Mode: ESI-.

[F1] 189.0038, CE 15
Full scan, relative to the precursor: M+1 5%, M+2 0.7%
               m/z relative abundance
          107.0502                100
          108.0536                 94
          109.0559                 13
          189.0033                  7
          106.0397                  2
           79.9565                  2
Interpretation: Ion formula probably C7H7O4S-. What was isolated is the M+2 isotope of that ion. RT = 175 s

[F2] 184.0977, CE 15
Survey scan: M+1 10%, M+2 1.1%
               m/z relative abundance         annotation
          107.0507                100 C7H7O- loss of C2H7NO2
          141.0971                 10
          156.8245                 10
          122.0690                  7
          108.0552                  6
           77.0390                  5            C6H5-
          117.0315                  5
          145.0288                  4
          184.0990                  3        precursor
          107.0974                  3
          141.0875                  3
           74.0521                  3
          121.0650                  3
          123.0795                  3
          159.0412                  2
Interpretation: Likely formula C9H15NO3 ([M-H]-, ion C9H14NO3-). This scan alone may not settle the call. Estimated probability 0.75. RT = 187 s

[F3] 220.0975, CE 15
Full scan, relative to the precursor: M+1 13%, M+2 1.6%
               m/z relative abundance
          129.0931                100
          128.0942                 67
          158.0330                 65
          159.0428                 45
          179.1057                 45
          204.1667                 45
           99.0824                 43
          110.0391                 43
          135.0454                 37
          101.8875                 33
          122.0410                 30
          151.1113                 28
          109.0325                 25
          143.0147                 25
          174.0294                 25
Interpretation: Ion formula probably C12H14NO3-. This scan alone may not settle the call. Much of the strong signal is not assigned to this ion. RT = 199 s

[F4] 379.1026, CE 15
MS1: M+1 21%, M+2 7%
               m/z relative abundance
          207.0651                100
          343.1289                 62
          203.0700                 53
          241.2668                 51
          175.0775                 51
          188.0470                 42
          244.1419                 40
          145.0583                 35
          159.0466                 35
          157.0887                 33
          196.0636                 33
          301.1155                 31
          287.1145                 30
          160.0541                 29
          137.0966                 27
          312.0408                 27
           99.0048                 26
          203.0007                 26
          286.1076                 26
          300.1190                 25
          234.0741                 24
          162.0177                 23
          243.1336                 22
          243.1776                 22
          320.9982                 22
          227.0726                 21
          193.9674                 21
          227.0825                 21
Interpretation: Ion formula probably C18H19O9-. Much of the strong signal is not assigned to this ion. RT = 164 s

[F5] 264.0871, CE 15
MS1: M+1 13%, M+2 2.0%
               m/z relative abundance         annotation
          146.0459                100         C5H8NO4-
          128.0358                 81         C5H6NO3-
          102.0559                 70         C4H8NO2-
          145.0631                 14
           84.9375                  5
          103.0609                  5
          217.0845                  4
          182.1265                  4
          162.0289                  3
          188.0725                  3
          219.7434                  3
          203.1037                  3
          129.0336                  3
          215.0715                  3
          227.8607                  3
          176.0258                  2
          205.1210                  2
          129.0388                  2
           56.9093                  2
          138.0532                  2
          146.1898                  2
           82.0309                  2
          205.0365                  2
Interpretation: Likely N-Phenylacetylglutamic acid, O=C(O)CCC(NC(=O)Cc1ccccc1)C(=O)O (C13H15NO5, [M-H]-). Likely class: Carboxylic acids and derivatives. Estimated probability 0.90. RT = 167 s.
Possible structures for C13H15NO5 [M-H]- (probability): N-Phenylacetylglutamic acid, O=C(O)CCC(NC(=O)Cc1ccccc1)C(=O)O 0.90 | something else 0.10

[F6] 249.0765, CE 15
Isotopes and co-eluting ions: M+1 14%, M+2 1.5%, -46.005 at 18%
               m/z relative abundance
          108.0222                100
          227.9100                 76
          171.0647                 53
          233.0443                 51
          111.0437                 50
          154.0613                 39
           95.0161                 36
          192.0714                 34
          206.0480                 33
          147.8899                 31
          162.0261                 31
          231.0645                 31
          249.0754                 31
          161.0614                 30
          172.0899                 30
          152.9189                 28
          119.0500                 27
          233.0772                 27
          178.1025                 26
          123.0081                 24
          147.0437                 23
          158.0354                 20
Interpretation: Ion formula probably C13H13O5-. RT = 200 s

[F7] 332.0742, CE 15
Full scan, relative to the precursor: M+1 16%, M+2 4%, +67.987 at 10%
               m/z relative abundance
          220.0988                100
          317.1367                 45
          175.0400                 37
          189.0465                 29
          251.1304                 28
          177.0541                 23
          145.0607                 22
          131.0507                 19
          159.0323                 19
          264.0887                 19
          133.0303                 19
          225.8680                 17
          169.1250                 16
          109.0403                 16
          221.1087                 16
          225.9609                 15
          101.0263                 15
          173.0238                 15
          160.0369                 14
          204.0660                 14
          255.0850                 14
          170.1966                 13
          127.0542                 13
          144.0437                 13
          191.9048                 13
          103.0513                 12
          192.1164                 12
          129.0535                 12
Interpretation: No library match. No confident formula. RT = 198 s

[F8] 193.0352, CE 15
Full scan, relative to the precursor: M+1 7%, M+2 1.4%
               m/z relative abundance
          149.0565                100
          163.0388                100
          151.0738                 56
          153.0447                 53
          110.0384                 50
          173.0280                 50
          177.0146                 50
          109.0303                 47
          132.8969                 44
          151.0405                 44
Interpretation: Ion formula probably C6H9O7-. This scan alone may not settle the call. Much of the strong signal is not assigned to this ion. RT = 158 s

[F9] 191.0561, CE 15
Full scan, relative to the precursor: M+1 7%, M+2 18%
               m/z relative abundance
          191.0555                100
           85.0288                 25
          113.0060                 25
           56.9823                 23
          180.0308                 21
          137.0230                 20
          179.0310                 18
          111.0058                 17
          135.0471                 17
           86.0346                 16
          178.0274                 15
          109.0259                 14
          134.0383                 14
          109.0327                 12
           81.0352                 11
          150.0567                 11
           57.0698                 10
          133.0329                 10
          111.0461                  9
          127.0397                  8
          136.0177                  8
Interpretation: Likely formula C7H12O6 ([M-H]-, ion C7H11O6-). Much of the strong signal is not assigned to this ion. RT = 151 s

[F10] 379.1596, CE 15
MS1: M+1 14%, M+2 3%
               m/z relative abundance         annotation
          379.1588                100        precursor
          333.0589                 28
          203.1284                 25        C10H19O4-
          135.0453                 21          C8H7O2-
          185.1175                 19        C10H17O3-
          113.0240                 14          C5H5O3-
          207.0655                 12        C11H11O4-
           85.0299                 11          C4H5O2-
          334.0621                  9
          134.0360                  6
           72.9928                  5           C2HO3-
           87.0094                  5          C3H3O3-
          136.0467                  4
          175.0244                  4          C6H7O6-
          361.1493                  4 C16H25O9- loss of H2O
          186.1199                  4
          159.0298                  3          C6H7O5-
          163.0753                  3        C10H11O2-
          207.0721                  3
          157.0123                  3
           71.0150                  3          C3H3O2-
          157.1212                  3
          193.0343                  3          C6H9O7-
          125.0229                  2
          153.1257                  2
          297.7801                  2
          134.0597                  2
          343.1374                  2 C16H23O8- loss of 2 H2O
Interpretation: Ion formula probably C16H27O10-. Estimated probability 0.52. RT = 186 s

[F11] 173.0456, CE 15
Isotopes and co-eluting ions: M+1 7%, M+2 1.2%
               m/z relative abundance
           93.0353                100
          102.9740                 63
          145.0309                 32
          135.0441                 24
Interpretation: Likely formula C7H10O5 ([M-H]-, ion C7H9O5-). Much of the strong signal is not assigned to this ion. RT = 151 s

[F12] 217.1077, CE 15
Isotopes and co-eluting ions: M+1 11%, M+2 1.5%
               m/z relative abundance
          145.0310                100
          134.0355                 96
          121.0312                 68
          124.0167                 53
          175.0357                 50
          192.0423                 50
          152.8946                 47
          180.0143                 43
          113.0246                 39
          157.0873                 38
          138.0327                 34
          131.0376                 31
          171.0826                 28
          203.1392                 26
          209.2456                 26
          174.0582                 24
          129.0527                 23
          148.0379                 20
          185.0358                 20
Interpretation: Ion formula probably C10H17O5-. Much of the strong signal is not assigned to this ion. RT = 168 s

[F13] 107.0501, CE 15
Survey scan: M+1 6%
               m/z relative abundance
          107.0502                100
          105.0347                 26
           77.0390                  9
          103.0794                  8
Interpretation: Ion formula C7H7O-; adduct and structure open. RT = 174 s

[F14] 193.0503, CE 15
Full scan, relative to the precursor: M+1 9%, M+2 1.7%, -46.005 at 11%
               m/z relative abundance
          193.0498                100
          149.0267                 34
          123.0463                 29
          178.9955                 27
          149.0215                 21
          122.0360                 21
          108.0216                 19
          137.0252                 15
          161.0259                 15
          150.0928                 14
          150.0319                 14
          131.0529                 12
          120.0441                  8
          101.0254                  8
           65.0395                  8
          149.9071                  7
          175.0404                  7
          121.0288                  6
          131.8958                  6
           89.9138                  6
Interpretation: Ion formula C10H9O4-; adduct and structure open. RT = 190 s

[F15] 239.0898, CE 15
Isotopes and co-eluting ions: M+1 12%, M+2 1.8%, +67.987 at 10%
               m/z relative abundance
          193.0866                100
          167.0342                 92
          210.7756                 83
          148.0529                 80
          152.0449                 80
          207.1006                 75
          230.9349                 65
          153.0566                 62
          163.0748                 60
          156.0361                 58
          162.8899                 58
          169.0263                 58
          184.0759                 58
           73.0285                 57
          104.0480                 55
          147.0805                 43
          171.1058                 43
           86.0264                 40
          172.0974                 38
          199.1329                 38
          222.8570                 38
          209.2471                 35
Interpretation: Ion formula C10H16NaO5-; adduct and structure open. This ion alone may not settle the call. RT = 196 s

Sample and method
Mass spectrometer: Waters SYNAPT G2-S
